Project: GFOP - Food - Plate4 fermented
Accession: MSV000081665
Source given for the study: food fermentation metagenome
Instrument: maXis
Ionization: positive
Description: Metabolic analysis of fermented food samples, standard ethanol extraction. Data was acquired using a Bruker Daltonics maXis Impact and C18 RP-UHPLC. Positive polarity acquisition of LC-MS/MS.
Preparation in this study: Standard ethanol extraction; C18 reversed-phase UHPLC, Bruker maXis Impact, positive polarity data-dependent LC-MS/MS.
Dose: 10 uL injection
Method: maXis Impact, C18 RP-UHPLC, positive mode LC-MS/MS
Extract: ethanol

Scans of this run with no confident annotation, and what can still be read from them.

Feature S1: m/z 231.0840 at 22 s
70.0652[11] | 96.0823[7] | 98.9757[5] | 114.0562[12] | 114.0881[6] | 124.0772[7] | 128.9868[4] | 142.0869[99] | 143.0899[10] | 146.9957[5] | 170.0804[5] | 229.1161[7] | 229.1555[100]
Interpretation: Low-mass fragments fit 70.0652 C4H8N+.

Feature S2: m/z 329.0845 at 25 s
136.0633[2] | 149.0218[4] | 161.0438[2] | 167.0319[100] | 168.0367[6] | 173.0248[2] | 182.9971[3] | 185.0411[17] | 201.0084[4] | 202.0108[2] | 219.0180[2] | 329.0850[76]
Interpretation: Ion C12H18NaO9+, likely [M+Na]+ of C12H18O9; structure open. This scan alone may not settle the call.
Peaks: 329.0850 C12H18NaO9+ (precursor); 167.0319 C6H8NaO4+; 149.0218 C6H6NaO3+

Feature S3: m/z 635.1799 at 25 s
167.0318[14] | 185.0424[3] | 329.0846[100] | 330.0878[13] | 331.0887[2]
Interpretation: Best ion formula, uncertain: C24H36NaO18+.
Peaks: 329.0846 C12H18NaO9+; 167.0318 C6H8NaO4+

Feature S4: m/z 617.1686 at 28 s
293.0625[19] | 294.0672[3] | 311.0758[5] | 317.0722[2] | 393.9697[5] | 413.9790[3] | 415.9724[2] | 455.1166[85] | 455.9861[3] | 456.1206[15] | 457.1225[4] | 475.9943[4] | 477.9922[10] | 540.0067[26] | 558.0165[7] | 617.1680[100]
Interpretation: Best ion formula, uncertain: C24H34NaO17+.
Peaks: 617.1680 C24H34NaO17+ (precursor); 455.1166 C18H24NaO12+; 311.0758 C14H15O8+

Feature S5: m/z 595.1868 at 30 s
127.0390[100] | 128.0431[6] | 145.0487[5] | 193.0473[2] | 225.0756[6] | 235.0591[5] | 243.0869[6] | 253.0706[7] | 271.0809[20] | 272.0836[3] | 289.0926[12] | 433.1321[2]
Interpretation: Mass differences fit C12H20O10 to 271.0809. Low-mass fragments fit 127.0390 C6H7O3+.

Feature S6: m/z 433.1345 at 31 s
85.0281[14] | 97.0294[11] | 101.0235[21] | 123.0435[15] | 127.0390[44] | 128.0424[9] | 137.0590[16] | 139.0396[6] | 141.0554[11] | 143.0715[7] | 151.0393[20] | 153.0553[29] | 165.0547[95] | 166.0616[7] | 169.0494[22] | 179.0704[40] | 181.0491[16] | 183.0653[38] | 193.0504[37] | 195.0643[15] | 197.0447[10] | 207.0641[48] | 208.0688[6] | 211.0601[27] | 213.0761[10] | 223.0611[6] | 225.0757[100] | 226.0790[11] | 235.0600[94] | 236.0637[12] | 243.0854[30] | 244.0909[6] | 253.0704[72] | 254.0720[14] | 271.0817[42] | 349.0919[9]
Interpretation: Best ion formula, uncertain: C18H25O12+.
Peaks: 349.0919 C17H17O8+ (loss of CH8O4); 271.0817 C12H15O7+; 253.0704 C12H13O6+; 235.0600 C12H11O5+; 225.0757 C11H13O5+; 223.0611 C11H11O5+; 213.0761 C10H13O5+; 211.0601 C10H11O5+; 197.0447 C9H9O5+; 193.0504 C10H9O4+; 183.0653 C9H11O4+; 181.0491 C9H9O4+; 179.0704 C10H11O3+; 169.0494 C8H9O4+; 165.0547 C9H9O3+; 153.0553 C8H9O3+; 151.0393 C8H7O3+; 143.0715 C7H11O3+; 141.0554 C7H9O3+; 139.0396 C7H7O3+; 127.0390 C6H7O3+; 123.0435 C7H7O2+; 101.0235 C4H5O3+; 97.0294 C5H5O2+; 85.0281 C4H5O2+

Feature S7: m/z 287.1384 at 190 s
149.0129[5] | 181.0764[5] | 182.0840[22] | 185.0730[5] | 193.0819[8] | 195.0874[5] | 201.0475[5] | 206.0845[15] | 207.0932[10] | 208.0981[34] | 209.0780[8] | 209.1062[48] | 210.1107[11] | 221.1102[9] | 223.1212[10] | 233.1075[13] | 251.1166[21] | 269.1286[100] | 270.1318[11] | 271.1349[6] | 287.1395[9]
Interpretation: Mass differences fit H2O to 269.1286, 2 H2O to 251.1166, 3 H2O to 233.1075.

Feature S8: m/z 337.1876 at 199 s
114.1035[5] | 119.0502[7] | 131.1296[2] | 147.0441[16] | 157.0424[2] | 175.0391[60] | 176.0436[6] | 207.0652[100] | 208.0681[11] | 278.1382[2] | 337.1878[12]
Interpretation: [M+H]+ of C16H24N4O4; best candidate, uncertain: Sinapoylagmatine, COc1cc(C=CC(=O)NCCCCN=C(N)N)cc(OC)c1O.
Chance of each structure for C16H24N4O4 [M+H]+: 0.58 Sinapoylagmatine, COc1cc(C=CC(=O)NCCCCN=C(N)N)cc(OC)c1O; 0.42 something else
Peaks: 337.1878 C16H25N4O4+ (precursor); 207.0652 C11H11O4+; 175.0391 C10H7O3+; 147.0441 C9H7O2+; 119.0502 C8H7O+; 114.1035 C5H12N3+

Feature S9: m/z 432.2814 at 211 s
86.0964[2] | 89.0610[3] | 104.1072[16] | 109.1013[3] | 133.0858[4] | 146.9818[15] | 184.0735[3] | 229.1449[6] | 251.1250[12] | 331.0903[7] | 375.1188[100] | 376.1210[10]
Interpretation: Composition C18H42NO10+; not identified further. This scan alone may not settle the call. Some main peaks are unassigned, so the spectrum may be mixed.

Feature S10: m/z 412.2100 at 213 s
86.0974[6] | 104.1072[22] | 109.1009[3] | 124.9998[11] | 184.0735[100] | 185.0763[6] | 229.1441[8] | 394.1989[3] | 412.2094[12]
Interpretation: Tentatively the lipid LPC 9:1;O (C17H34NO8P, [M+H]+).
Peaks: 412.2094 C17H35NO8P+ (precursor); 229.1441 C12H21O4+; 184.0735 C5H15NO4P+; 124.9998 C2H6O4P+; 104.1072 C5H14NO+; 86.0974 C5H12N+

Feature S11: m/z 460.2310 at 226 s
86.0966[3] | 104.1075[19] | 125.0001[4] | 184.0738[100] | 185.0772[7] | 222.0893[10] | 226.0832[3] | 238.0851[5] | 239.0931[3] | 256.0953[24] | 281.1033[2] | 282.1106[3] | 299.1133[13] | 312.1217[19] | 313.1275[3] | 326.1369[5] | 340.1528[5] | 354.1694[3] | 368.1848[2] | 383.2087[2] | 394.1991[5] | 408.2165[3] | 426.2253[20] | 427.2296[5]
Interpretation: Candidate ion formulas, none certain: C23H35NNaO7+ 0.37. Low-mass fragments fit 104.1075 C5H14NO+. Commonly read as 104.1075 (choline), though other structures fit.

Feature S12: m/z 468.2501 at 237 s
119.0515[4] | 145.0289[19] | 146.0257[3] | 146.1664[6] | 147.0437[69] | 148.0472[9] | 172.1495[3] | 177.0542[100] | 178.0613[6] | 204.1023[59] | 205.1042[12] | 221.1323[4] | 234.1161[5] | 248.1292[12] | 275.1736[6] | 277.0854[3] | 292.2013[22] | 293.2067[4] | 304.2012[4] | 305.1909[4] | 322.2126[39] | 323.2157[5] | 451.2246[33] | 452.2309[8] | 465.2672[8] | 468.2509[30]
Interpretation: [M+H]+ of C26H33N3O5; a weak lead is COc1cc(C=CC(=O)NCCCCN(CCCN)C(=O)C=Cc2ccc(O)cc2)ccc1O or something close to it.
Chance of each structure for C26H33N3O5 [M+H]+: 0.12 COc1cc(C=CC(=O)NCCCCN(CCCN)C(=O)C=Cc2ccc(O)cc2)ccc1O; 0.11 COc1cc(C=CC(=O)NCCCCNCCCNC(=O)C=Cc2ccc(O)cc2)ccc1O; 0.10 COc1cc(C=CC(=O)N(CCCCN)CCCNC(=O)C=Cc2ccc(O)cc2)ccc1O; 0.05 COc1cc(C=CC(=O)NCCCNCCCCNC(=O)C=Cc2ccc(O)cc2)ccc1O; 0.62 something else
Peaks: 468.2509 C26H34N3O5+ (precursor); 451.2246 C26H31N2O5+ (loss of NH3); 322.2126 C17H28N3O3+; 248.1292 C14H18NO3+; 204.1023 C12H14NO2+; 178.0613 C8H8N3O2+; 177.0542 C10H9O3+; 147.0437 C9H7O2+; 146.1664 C7H20N3+; 145.0289 C9H5O2+

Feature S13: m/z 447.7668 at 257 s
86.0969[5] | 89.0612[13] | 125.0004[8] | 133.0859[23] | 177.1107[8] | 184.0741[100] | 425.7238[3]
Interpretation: Low-mass fragments fit 133.0859 C6H13O3+, 86.0969 C5H12N+. Commonly read as 133.0859 (polyethylene glycol unit), though other structures fit.

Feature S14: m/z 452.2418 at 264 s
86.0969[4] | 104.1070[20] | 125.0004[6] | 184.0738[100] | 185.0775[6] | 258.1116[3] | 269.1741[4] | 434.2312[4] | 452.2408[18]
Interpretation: Tentatively the lipid LPC 12:2;O (C20H38NO8P, [M+H]+).
Peaks: 452.2408 C20H39NO8P+ (precursor); 184.0738 C5H15NO4P+; 125.0004 C2H6O4P+; 104.1070 C5H14NO+

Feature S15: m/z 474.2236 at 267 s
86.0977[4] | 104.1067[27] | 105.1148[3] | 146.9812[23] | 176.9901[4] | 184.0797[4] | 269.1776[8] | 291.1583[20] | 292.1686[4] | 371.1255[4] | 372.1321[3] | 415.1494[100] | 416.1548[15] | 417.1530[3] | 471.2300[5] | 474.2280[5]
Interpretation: Tentatively the lipid LPC 12:2;O (C20H38NO8P, [M+Na]+).
Peaks: 474.2280 C20H38NNaO8P+ (precursor); 415.1494 C17H29NaO8P+ (loss of C3H9N); 291.1583 C15H24NaO4+; 146.9812 C2H5NaO4P+; 104.1067 C5H14NO+

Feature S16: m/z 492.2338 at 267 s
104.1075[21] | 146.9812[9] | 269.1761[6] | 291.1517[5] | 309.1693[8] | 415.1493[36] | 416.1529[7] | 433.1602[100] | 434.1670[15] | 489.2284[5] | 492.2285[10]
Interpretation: Tentatively the lipid PC 12:0;O (C20H40NO9P, [M+Na]+).
Peaks: 433.1602 C17H31NaO9P+ (loss of C3H9N); 309.1693 C17H25O5+; 269.1761 C15H25O4+; 146.9812 C2H5NaO4P+; 104.1075 C5H14NO+
